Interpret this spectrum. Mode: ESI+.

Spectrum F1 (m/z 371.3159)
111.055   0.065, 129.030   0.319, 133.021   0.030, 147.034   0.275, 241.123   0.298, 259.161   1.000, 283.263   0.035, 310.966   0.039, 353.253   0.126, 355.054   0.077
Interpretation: Composition C22H43O4+; not identified further. This scan alone may not settle the call. Some main peaks are unassigned, so the spectrum may be mixed. Retention time: 724 s.

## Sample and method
Sample origin: Homo sapiens
MS platform: LTQ Velos ETD
Sample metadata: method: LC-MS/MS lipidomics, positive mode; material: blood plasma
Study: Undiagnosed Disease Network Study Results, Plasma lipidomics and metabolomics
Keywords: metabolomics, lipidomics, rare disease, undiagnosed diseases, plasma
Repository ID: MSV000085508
